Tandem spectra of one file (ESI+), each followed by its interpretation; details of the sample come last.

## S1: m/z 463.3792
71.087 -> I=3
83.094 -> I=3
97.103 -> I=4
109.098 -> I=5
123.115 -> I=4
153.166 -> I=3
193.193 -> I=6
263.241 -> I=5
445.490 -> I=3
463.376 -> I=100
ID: Formula: undetermined. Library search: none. Elutes at 9.1 min.

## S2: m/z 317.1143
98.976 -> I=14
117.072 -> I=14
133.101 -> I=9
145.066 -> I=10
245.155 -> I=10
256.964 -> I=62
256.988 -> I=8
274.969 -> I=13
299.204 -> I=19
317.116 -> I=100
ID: Small ions: 133.101 C10H13+. Formula: undetermined. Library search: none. Elutes at 9.1 min.

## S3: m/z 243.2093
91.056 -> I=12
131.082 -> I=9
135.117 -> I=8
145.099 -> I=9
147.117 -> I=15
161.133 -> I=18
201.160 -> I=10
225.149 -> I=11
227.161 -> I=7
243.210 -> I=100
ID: Tentative composition C18H27+. This spectrum alone may not be enough to confirm it. Elutes at 9.2 min.

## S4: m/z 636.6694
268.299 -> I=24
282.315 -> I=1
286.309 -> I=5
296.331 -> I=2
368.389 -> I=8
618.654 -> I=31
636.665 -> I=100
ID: [M+H]+ of C42H85NO2; a weak lead is N-[(2S,3R)-3-hydroxyoctadecan-2-yl]tetracosanamide, CCCCCCCCCCCCCCCCCCCCCCCC(=O)NC(C)C(O)CCCCCCCCCCCCCCC or something close to it. Elutes at 9.3 min.
Structure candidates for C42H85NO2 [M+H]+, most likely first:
- N-[(2S,3R)-3-hydroxyoctadecan-2-yl]tetracosanamide, CCCCCCCCCCCCCCCCCCCCCCCC(=O)NC(C)C(O)CCCCCCCCCCCCCCC: 53%
- N-(1-hydroxyoctadecan-2-yl)tetracosanamide, CCCCCCCCCCCCCCCCCCCCCCCC(=O)NC(CO)CCCCCCCCCCCCCCCC: 5%
- other: 42%
Peaks:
- 268.299: C18H38N+
- 286.309: C18H40NO+
- 296.331: C20H42N+
- 368.389: C24H50NO+
- 618.654: C42H84NO+
- 636.665: precursor

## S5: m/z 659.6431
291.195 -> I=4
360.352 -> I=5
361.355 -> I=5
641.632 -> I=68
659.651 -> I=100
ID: Losses from the precursor: H2O to 641.632. Candidate ion formulas, none certain: C43H83N2O2+ (65% of fragment height). Assuming C43H83N2O2+: fragment formulas: 641.632 C43H81N2O+, 361.355 C24H45N2+. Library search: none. Elutes at 9.3 min.

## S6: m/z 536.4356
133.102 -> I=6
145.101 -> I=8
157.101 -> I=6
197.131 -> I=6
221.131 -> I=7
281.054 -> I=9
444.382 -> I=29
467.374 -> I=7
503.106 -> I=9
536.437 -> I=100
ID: Small ions: 157.101 C12H13+, 145.101 C11H13+, 133.102 C10H13+. Formula: undetermined. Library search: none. Elutes at 9.4 min.

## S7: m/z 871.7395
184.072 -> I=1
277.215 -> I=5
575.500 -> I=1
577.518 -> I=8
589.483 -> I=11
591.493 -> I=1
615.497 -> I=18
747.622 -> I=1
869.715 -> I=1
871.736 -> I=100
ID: Tentative composition C55H99O7+. Elutes at 9.5 min.
Peaks:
- 277.215: C18H29O2+
- 575.500: C37H67O4+
- 577.518: C37H69O4+
- 589.483: C37H65O5+
- 591.493: C37H67O5+
- 615.497: C39H67O5+
- 871.736: precursor

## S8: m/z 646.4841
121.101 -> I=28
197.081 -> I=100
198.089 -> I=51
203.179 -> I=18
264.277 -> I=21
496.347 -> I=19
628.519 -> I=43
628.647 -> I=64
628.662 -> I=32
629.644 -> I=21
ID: Small ions: 121.101 C9H13+. Formula: undetermined. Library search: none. Elutes at 10.0 min.

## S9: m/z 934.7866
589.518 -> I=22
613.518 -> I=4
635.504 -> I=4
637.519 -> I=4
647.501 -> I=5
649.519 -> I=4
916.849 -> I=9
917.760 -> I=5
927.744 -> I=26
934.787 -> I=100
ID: Composition C60H104NO6+; not identified further. Likely class: Glycerolipids. Elutes at 10.2 min.
Peaks:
- 589.518: C38H69O4+
- 613.518: C40H69O4+
- 635.504: C42H67O4+
- 637.519: C42H69O4+
- 647.501: C43H67O4+
- 649.519: C43H69O4+
- 917.760: C60H101O6+
- 934.787: precursor

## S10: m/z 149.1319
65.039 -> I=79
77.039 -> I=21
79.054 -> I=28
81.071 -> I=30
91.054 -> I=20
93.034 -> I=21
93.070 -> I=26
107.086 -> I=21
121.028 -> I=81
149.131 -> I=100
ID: Composition C11H17+; not identified further. Elutes at 10.7 min.
Peaks:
- 65.039: C5H5+
- 77.039: C6H5+
- 79.054: C6H7+
- 91.054: C7H7+
- 93.070: C7H9+
- 107.086: C8H11+
- 149.131: precursor

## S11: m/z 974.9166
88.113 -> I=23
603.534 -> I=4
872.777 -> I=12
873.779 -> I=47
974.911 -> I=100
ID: Tentative composition C62H120NO6+. A better scan would help confirm this. Elutes at 10.9 min.

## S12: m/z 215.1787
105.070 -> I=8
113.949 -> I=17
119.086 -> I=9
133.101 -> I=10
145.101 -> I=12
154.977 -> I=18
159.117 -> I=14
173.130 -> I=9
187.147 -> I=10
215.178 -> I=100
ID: Tentative composition C16H23+. Elutes at 11.0 min.
Peaks:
- 105.070: C8H9+
- 119.086: C9H11+
- 133.101: C10H13+
- 145.101: C11H13+
- 159.117: C12H15+
- 187.147: C14H19+
- 215.178: precursor

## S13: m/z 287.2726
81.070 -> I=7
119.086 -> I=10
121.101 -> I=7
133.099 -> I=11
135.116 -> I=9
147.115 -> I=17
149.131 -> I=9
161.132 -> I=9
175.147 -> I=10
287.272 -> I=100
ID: Composition C21H35+; not identified further. Elutes at 11.0 min.
Peaks:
- 81.070: C6H9+
- 119.086: C9H11+
- 121.101: C9H13+
- 135.116: C10H15+
- 149.131: C11H17+
- 161.132: C12H17+
- 175.147: C13H19+
- 287.272: precursor

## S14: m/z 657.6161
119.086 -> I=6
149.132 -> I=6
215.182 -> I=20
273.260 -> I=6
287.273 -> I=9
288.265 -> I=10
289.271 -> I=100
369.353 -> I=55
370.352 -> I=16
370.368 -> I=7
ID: Small ions: 149.132 C11H17+, 119.086 C9H11+. Formula: undetermined. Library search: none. Elutes at 11.0 min.

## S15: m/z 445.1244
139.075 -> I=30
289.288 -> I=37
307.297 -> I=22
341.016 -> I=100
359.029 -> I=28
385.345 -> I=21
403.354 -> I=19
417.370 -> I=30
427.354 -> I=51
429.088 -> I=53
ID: Formula: undetermined. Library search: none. Elutes at 11.0 min.

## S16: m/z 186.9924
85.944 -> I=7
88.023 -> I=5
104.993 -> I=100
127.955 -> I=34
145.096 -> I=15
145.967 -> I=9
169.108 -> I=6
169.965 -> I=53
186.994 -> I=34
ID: Losses from the precursor: NH3 to 169.965. Formula: undetermined. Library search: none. Elutes at 11.6 min.

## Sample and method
Method: QTOF positive mode
Run type: pooled QC
Title: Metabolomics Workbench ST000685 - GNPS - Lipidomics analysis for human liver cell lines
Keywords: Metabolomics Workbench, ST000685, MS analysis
